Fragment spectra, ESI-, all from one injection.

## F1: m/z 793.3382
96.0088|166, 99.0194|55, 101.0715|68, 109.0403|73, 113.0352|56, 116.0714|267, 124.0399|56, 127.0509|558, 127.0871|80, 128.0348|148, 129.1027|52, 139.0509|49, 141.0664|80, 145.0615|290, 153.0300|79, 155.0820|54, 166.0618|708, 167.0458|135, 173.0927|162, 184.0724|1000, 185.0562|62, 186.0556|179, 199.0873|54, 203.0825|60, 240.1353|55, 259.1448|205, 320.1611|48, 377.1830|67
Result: Low-mass fragments fit 173.0927 C7H13N2O3-, 153.0300 C6H5N2O3-, 145.0615 C5H9N2O3-, 141.0664 C6H9N2O2-, 128.0348 C5H6NO3-, 127.0509 C5H7N2O2-, 124.0399 C6H6NO2-, 116.0714 C5H10NO2-, 113.0352 C4H5N2O2-, 109.0403 C5H5N2O-, 101.0715 C4H9N2O-, 99.0194 C3H3N2O2-, 96.0088 C4H2NO2-. No confident formula. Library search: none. Energy setting: 50.

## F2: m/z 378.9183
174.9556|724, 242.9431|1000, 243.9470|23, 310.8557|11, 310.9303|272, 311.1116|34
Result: Reads as inorganic or metal-containing ion. (p = 0.80). Energy setting: 10.

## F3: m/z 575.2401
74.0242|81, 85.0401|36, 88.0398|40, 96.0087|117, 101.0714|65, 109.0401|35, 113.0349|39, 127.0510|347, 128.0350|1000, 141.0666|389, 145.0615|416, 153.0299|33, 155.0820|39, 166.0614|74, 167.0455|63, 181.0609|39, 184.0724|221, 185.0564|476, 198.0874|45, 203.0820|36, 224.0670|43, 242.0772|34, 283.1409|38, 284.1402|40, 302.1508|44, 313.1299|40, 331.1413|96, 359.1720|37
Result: Low-mass fragments fit 145.0615 C5H9N2O3-, 141.0666 C6H9N2O2-, 128.0350 C5H6NO3-, 127.0510 C5H7N2O2-, 101.0714 C4H9N2O-, 96.0087 C4H2NO2-, 74.0242 C2H4NO2-. No confident formula. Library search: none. Energy setting: 50.

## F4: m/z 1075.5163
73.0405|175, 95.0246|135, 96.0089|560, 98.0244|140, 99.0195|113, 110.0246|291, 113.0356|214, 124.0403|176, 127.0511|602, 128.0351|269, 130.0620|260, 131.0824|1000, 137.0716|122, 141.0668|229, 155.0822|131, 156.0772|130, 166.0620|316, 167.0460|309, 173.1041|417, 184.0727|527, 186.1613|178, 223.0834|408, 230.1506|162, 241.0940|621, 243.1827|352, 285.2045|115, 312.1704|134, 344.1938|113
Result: Low-mass fragments fit 173.1041 C6H13N4O2-, 156.0772 C6H10N3O2-, 155.0822 C7H11N2O2-, 141.0668 C6H9N2O2-, 137.0716 C7H9N2O-, 131.0824 C5H11N2O2-, 128.0351 C5H6NO3-, 127.0511 C5H7N2O2-, 124.0403 C6H6NO2-, 113.0356 C4H5N2O2-, 110.0246 C5H4NO2-, 99.0195 C3H3N2O2-, 98.0244 C4H4NO2-, 96.0089 C4H2NO2-, 95.0246 C4H3N2O-, 73.0405 C2H5N2O-. No confident formula. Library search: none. Energy setting: 50.

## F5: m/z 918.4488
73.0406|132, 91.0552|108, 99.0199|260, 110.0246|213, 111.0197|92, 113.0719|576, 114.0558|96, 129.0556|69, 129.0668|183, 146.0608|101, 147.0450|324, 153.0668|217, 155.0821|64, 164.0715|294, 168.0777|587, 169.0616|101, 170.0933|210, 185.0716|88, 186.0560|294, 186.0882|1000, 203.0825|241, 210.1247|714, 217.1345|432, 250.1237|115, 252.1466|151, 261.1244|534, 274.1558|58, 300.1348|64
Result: Ion formula probably C44H60N11O11-. (p = 0.57). Energy setting: 50.
Fragment ions: 73.0406 C2H5N2O- | 91.0552 C7H7- | 99.0199 C3H3N2O2- | 110.0246 C5H4NO2- | 111.0197 C4H3N2O2- | 113.0719 C5H9N2O- | 114.0558 C5H8NO2- | 129.0556 C6H9O3- | 129.0668 C5H9N2O2- | 146.0608 C9H8NO- | 147.0450 C9H7O2- | 153.0668 C7H9N2O2- | 155.0821 C7H11N2O2- | 164.0715 C9H10NO2- | 168.0777 C7H10N3O2- | 169.0616 C7H9N2O3- | 170.0933 C7H12N3O2- | 185.0716 C11H9N2O- | 186.0560 C11H8NO2- | 186.0882 C7H12N3O3- | 203.0825 C11H11N2O2- | 210.1247 C10H16N3O2- | 217.1345 C13H17N2O- | 250.1237 C17H16NO- | 252.1466 C11H18N5O2- | 261.1244 C14H17N2O3- | 274.1558 C15H20N3O2- | 300.1348 C16H18N3O3-
Ranked candidates for C44H61N11O11 [M-H]-: NC(N)=NCCCC(N)C(=O)N1CCCC1C(=O)N1CCCC1C(=O)NCC(=O)NC(Cc1ccc(O)cc1)C(=O)NC(CO)C(=O)N1CCCC1C(=O)NC(Cc1ccccc1)C(=O)O 0.18 | NC(N)=NCCCC(N)C(=O)N1CCCC1C(=O)N1CC(O)CC1C(=O)NCC(=O)NC(Cc1ccccc1)C(=O)NC(CO)C(=O)N1CCCC1C(=O)NC(Cc1ccccc1)C(=O)O 0.07 | NC(N)=NCCCC(N)C(=O)N1CCCC1C(=O)N1CCCC1C(=O)NCC(=O)NC(Cc1ccccc1)C(=O)NC(CO)C(=O)N1CCCC1C(=O)NC(Cc1ccc(O)cc1)C(=O)O 0.07 | something else 0.68

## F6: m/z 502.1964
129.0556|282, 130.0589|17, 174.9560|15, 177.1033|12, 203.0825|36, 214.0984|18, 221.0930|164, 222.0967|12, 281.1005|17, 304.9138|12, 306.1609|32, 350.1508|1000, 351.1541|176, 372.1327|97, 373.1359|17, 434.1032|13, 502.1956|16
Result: Low-mass fragments fit 129.0556 C6H9O3-. Tentative formulas, best first: C21H33N3O9P-, score 0.37. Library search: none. Energy setting: 30.

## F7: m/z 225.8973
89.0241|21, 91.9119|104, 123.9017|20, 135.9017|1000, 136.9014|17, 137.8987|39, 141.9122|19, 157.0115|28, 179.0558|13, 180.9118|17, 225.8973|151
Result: Reads as inorganic or metal-containing ion. (p = 0.80). Energy setting: 10.

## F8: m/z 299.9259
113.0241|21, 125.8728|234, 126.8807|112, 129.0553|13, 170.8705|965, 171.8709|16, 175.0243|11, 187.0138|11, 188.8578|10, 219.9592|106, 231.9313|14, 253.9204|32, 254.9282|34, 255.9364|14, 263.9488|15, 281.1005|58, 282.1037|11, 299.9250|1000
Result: Reads as inorganic or metal-containing ion. (p = 0.80). Energy setting: 10.

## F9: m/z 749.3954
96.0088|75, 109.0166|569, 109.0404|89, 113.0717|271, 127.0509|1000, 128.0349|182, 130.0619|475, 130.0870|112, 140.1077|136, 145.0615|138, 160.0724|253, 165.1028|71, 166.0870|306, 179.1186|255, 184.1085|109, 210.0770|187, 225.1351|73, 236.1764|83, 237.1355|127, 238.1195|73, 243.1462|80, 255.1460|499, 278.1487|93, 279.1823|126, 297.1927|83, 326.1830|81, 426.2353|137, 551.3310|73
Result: Low-mass fragments fit 165.1028 C9H13N2O-, 145.0615 C5H9N2O3-, 140.1077 C8H14NO-, 130.0870 C6H12NO2-, 128.0349 C5H6NO3-, 127.0509 C5H7N2O2-, 113.0717 C5H9N2O-, 109.0404 C5H5N2O-, 96.0088 C4H2NO2-. No confident formula. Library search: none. Energy setting: 50.

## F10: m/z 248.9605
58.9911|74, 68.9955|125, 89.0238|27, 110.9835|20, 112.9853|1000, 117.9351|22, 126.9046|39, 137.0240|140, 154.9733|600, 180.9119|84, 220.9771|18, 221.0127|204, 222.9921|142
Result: Reads as inorganic or metal-containing ion. (p = 0.80). Energy setting: 25.

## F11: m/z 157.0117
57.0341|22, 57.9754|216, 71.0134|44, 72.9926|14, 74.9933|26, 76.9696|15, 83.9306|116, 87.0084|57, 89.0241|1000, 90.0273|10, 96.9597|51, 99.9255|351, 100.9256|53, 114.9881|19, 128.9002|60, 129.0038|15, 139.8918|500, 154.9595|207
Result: Low-mass fragments fit 89.0241 C3H5O3-, 87.0084 C3H3O3-. Often a marker: 89.0241 (lactate); isomers are possible. No confident formula. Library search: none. Energy setting: 50.

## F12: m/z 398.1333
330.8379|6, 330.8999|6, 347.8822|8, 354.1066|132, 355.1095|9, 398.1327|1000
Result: Tentative formulas, best first: C24H20N3OS-, score 0.20. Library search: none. Energy setting: 10.

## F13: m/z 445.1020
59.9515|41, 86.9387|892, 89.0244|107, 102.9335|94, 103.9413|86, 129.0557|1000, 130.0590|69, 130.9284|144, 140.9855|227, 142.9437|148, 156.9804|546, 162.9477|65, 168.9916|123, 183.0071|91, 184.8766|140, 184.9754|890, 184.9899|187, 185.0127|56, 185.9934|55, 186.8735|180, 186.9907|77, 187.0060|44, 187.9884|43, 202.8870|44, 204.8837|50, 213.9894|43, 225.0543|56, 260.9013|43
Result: Low-mass fragments fit 129.0557 C6H9O3-, 89.0244 C3H5O3-. No confident formula. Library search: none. Energy setting: 50.

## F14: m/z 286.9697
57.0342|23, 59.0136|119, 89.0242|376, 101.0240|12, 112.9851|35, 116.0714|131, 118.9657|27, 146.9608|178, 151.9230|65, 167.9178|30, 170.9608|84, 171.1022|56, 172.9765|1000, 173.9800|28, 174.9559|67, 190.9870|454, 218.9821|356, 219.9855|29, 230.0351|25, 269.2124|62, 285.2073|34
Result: Reads as inorganic or metal-containing ion. (p = 0.80). Energy setting: 30.

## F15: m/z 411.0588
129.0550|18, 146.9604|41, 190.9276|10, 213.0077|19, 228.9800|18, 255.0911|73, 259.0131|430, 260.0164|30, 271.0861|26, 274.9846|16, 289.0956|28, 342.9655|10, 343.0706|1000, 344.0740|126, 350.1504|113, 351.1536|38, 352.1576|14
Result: Tentative formulas, best first: C14H19O12S-, score 0.08. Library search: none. Energy setting: 20.

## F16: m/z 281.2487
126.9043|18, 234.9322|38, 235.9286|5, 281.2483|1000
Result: Composition C18H33O2-; not identified further. Energy setting: 10.

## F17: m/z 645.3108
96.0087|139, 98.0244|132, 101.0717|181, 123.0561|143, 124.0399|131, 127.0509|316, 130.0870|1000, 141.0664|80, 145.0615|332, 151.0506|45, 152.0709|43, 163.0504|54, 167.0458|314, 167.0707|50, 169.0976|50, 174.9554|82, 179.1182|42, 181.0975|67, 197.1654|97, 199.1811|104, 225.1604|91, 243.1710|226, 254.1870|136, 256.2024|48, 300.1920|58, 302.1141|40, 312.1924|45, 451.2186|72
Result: Low-mass fragments fit 145.0615 C5H9N2O3-, 141.0664 C6H9N2O2-, 130.0870 C6H12NO2-, 127.0509 C5H7N2O2-, 124.0399 C6H6NO2-, 123.0561 C6H7N2O-, 101.0717 C4H9N2O-, 98.0244 C4H4NO2-, 96.0087 C4H2NO2-. No confident formula. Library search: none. Energy setting: 50.

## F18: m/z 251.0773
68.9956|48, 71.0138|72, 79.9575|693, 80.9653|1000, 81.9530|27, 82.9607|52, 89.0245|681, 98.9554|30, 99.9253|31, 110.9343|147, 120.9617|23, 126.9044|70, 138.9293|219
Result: Mass differences fit C6H10O5 to 89.0245. Low-mass fragments fit 89.0245 C3H5O3-, 71.0138 C3H3O2-. Often a marker: 89.0245 (lactate); isomers are possible. Tentative formulas, best first: C10H19O3S2-, score 0.31. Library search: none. Energy setting: 50.

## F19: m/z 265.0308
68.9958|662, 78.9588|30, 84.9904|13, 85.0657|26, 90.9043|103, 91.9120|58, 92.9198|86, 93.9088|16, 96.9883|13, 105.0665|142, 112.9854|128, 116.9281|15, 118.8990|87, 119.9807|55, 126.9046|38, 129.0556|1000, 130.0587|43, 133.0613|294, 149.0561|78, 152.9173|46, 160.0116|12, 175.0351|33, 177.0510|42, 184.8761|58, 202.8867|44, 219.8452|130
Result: No confident formula. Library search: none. Energy setting: 50.

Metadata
Species named by the depositors: Homo sapiens
Dataset: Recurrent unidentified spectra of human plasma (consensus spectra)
